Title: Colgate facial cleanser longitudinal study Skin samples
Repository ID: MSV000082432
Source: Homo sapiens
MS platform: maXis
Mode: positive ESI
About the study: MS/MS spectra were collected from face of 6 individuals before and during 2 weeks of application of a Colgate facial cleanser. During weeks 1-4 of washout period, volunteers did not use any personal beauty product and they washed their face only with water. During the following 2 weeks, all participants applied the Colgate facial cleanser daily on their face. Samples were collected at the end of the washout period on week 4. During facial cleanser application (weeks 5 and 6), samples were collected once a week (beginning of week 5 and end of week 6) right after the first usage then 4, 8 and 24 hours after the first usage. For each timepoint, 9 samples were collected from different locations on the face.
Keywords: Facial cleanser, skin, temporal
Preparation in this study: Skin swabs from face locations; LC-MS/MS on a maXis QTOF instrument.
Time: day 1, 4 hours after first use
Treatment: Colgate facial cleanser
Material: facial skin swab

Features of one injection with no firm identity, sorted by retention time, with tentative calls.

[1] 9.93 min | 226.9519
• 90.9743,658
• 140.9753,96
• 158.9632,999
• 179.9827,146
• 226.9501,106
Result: Likely salt cluster ion: C3HO4F3Na3+. A better scan would help confirm this.

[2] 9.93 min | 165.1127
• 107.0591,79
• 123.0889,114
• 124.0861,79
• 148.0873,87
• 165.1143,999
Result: Assigned ions: 148.0873 C8H10N3+, 124.0861 C6H10N3+, 107.0591 C6H7N2+. Best ion formula, uncertain: C8H13N4+.

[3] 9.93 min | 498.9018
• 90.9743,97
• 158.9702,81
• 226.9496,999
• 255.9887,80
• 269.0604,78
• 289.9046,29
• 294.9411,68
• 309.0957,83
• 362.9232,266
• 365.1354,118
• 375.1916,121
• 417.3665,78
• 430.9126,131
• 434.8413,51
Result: Likely inorganic or metal-containing ion.

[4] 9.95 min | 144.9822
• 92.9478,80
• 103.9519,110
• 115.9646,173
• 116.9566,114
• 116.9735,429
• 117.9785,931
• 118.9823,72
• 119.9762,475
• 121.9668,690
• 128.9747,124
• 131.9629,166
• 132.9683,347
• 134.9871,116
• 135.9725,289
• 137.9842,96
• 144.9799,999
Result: Likely inorganic or metal-containing ion.

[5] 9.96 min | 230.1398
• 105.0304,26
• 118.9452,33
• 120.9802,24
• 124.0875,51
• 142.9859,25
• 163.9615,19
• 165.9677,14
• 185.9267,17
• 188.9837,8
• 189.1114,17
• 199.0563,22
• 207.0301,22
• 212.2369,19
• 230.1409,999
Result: Best ion formula, uncertain: C12H16N5+. This ion alone may not settle the call.

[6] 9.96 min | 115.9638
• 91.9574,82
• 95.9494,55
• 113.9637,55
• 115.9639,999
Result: Likely inorganic or metal-containing ion. A better scan would help confirm this.

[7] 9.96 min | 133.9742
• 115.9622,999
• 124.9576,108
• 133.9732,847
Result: Likely inorganic or metal-containing ion. A better scan would help confirm this.

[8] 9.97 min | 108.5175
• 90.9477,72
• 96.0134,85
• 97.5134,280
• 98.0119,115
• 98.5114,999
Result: Likely inorganic or metal-containing ion. A better scan would help confirm this.
